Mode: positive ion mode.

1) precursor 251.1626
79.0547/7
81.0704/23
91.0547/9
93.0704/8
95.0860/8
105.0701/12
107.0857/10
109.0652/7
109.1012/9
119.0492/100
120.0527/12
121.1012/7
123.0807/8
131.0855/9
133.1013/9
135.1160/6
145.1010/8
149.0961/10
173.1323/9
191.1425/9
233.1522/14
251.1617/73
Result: Fragments with one fitting formula: 173.1323 C13H17+, 149.0961 C10H13O+, 145.1010 C11H13+, 133.1013 C10H13+, 131.0855 C10H11+, 123.0807 C8H11O+, 109.1012 C8H13+, 107.0857 C8H11+, 105.0701 C8H9+, 95.0860 C7H11+, 81.0704 C6H9+. Retention 3.4 min.

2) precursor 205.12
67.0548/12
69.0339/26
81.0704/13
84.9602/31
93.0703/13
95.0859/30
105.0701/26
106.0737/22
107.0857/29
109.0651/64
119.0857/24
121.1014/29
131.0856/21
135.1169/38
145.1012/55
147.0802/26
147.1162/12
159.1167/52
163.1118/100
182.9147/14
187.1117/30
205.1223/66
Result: Fragments with one fitting formula: 163.1118 C11H15O+, 135.1169 C10H15+, 131.0856 C10H11+, 109.0651 C7H9O+, 107.0857 C8H11+, 95.0859 C7H11+, 93.0703 C7H9+, 81.0704 C6H9+, 69.0339 C4H5O+, 67.0548 C5H7+. Retention 3.3 min.

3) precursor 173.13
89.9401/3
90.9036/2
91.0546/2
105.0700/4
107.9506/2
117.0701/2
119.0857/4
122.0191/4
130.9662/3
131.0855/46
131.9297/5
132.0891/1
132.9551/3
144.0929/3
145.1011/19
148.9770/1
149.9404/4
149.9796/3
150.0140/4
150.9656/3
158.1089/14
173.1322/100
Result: Not annotated. Retention 3.3 min.

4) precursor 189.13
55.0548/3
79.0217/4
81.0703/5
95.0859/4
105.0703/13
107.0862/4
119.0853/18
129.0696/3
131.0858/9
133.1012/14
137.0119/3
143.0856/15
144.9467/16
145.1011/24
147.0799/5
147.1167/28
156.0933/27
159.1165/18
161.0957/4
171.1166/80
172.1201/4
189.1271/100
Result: Unassigned. Retention 3.2 min.

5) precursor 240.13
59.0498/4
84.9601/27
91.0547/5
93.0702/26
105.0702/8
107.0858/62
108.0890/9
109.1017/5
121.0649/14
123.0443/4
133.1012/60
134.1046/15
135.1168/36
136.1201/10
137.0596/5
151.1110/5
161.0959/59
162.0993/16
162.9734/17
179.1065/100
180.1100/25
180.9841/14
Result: Ion C13H19O4+, likely [M+H]+ of C13H18O4; structure open. What was isolated is the M+1 isotope of that ion. Retention 3.4 min.

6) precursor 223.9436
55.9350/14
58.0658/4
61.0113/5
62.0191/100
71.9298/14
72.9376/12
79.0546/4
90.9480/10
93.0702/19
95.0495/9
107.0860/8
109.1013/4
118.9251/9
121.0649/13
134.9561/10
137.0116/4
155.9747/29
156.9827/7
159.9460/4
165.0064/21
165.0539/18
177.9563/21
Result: Reads as inorganic or metal-containing ion. This scan alone may not settle the call. Retention 3.2 min.

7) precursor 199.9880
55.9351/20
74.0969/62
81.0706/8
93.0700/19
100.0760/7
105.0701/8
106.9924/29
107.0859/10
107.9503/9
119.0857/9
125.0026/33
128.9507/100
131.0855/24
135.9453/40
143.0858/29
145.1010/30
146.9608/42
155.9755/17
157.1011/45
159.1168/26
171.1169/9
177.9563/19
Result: Probably not a sample metabolite as such: iron adduct ion, FeC5H8N2O3+. Retention 3.4 min.

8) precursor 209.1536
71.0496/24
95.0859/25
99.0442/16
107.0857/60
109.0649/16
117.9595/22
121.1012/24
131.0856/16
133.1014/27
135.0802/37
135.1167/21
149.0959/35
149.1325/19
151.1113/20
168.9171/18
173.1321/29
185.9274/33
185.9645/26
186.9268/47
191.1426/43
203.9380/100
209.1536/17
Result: Fragments with one fitting formula: 149.1325 C11H17+, 135.1167 C10H15+, 133.1014 C10H13+, 109.0649 C7H9O+, 107.0857 C8H11+, 99.0442 C5H7O2+, 95.0859 C7H11+, 71.0496 C4H7O+. Retention 3.3 min.

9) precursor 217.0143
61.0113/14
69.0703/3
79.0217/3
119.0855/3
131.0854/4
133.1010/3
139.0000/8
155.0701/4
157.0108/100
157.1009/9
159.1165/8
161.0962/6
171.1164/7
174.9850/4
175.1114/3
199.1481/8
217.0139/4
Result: Unknown. Retention 3.2 min.

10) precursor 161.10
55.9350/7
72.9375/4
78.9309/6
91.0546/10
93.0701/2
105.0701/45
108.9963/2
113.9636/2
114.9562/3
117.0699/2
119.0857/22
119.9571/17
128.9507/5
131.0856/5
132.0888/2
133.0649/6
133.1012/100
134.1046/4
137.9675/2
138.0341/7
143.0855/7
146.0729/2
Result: No confident match or formula. Retention 3.4 min.

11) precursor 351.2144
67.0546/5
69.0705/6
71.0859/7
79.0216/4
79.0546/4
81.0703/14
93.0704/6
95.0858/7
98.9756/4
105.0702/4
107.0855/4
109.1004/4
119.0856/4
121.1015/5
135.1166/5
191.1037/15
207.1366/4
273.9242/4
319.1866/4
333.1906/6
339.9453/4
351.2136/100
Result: Fragments with one fitting formula: 135.1166 C10H15+, 119.0856 C9H11+, 107.0855 C8H11+, 105.0702 C8H9+, 95.0858 C7H11+, 93.0704 C7H9+, 81.0703 C6H9+, 79.0546 C6H7+, 71.0859 C5H11+, 69.0705 C5H9+, 67.0546 C5H7+. Retention 3.4 min.

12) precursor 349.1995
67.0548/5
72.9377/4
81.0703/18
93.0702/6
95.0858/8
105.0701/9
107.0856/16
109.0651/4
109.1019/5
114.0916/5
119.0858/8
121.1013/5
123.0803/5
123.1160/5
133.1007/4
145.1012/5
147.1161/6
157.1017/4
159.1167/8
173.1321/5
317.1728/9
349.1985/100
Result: Fragments with one fitting formula: 159.1167 C12H15+, 157.1017 C12H13+, 145.1012 C11H13+, 123.0803 C8H11O+, 119.0858 C9H11+, 114.0916 C6H12NO+, 109.1019 C8H13+, 109.0651 C7H9O+, 107.0856 C8H11+, 105.0701 C8H9+, 95.0858 C7H11+, 93.0702 C7H9+, 81.0703 C6H9+, 67.0548 C5H7+. Retention 3.3 min.

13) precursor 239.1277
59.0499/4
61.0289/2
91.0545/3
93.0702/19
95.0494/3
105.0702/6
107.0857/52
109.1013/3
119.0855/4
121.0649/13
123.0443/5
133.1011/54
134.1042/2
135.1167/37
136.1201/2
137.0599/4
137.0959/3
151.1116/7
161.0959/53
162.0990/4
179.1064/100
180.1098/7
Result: Fragments with one fitting formula: 151.1116 C10H15O+, 135.1167 C10H15+, 133.1011 C10H13+, 121.0649 C8H9O+, 107.0857 C8H11+, 105.0702 C8H9+, 93.0702 C7H9+. Retention 3.4 min.

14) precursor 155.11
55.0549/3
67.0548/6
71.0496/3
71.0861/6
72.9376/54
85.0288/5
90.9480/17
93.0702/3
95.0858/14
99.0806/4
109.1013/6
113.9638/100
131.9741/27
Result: No annotation. Retention 3.2 min.

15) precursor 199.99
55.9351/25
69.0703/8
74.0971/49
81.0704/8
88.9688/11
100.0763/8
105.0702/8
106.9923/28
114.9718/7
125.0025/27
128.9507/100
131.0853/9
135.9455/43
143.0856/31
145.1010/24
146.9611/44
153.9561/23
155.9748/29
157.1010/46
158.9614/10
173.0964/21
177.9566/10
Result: Probably not a sample metabolite as such: iron adduct ion, FeC4H13O3Cl+. Retention 3.4 min.

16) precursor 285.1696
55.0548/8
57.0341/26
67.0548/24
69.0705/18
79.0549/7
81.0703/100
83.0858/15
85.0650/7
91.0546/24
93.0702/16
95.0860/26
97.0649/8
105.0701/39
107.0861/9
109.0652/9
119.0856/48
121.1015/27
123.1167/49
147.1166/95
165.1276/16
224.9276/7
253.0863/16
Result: Fragments with one fitting formula: 165.1276 C11H17O+, 147.1166 C11H15+, 123.1167 C9H15+, 119.0856 C9H11+, 109.0652 C7H9O+, 107.0861 C8H11+, 105.0701 C8H9+, 97.0649 C6H9O+, 95.0860 C7H11+, 93.0702 C7H9+, 91.0546 C7H7+, 85.0650 C5H9O+, 83.0858 C6H11+, 81.0703 C6H9+, 79.0549 C6H7+, 69.0705 C5H9+, 67.0548 C5H7+, 57.0341 C3H5O+, 55.0548 C4H7+. Retention 3.2 min.

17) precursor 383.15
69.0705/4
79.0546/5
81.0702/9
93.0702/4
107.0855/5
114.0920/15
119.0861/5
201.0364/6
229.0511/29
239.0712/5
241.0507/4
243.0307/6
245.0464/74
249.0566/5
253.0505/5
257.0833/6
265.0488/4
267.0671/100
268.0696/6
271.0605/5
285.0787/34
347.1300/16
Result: Fragments with one fitting formula: 114.0920 C6H12NO+, 81.0702 C6H9+, 79.0546 C6H7+. Retention 3.3 min.

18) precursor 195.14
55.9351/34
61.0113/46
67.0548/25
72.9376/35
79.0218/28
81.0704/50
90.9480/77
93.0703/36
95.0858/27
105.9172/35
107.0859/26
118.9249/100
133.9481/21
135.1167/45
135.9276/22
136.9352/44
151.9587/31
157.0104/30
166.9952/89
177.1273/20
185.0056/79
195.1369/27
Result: Fragments with one fitting formula: 107.0859 C8H11+, 95.0858 C7H11+, 93.0703 C7H9+, 81.0704 C6H9+, 67.0548 C5H7+. Retention 3.3 min.

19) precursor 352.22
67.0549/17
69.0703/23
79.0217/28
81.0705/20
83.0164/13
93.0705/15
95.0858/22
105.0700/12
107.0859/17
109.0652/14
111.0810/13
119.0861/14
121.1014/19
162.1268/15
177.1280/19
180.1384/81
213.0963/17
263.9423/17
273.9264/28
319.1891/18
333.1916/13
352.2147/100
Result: Best ion formula, uncertain: C20H31O5+. What was isolated is the M+1 isotope of that ion. Retention 3.3 min.

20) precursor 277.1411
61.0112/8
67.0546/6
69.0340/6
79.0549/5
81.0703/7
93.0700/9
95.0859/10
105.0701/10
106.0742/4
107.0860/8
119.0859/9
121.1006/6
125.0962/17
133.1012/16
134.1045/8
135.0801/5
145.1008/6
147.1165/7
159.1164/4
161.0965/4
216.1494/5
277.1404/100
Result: Fragments with one fitting formula: 133.1012 C10H13+, 125.0962 C8H13O+, 119.0859 C9H11+, 107.0860 C8H11+, 105.0701 C8H9+, 95.0859 C7H11+, 93.0700 C7H9+, 81.0703 C6H9+, 79.0549 C6H7+, 69.0340 C4H5O+, 67.0546 C5H7+. Retention 3.3 min.

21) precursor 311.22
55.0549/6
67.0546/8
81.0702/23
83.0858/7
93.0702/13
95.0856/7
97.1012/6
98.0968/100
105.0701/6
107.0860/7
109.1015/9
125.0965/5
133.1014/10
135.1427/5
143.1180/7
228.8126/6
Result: Fragments with one fitting formula: 133.1014 C10H13+, 109.1015 C8H13+, 107.0860 C8H11+, 105.0701 C8H9+, 98.0968 C6H12N+, 97.1012 C7H13+, 95.0856 C7H11+, 93.0702 C7H9+, 83.0858 C6H11+, 81.0702 C6H9+, 67.0546 C5H7+, 55.0549 C4H7+. Retention 3.3 min.

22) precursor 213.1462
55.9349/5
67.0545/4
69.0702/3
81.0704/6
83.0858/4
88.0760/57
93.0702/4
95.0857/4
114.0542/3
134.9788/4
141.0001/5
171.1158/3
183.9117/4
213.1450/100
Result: Not annotated. Retention 3.4 min.

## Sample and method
Source: Euphorbiaceae
MS platform: Q-Exactive Plus
Preparation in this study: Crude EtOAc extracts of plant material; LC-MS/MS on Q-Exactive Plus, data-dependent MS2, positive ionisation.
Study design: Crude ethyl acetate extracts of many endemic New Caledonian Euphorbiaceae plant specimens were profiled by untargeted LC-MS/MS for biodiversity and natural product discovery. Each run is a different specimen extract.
Setting: New Caledonia
Method: Q-Exactive Plus, ddMS2, positive mode
Material: plant crude extract
Extract: ethyl acetate
Project: New Caledonian Euphorbiaceae part2
MassIVE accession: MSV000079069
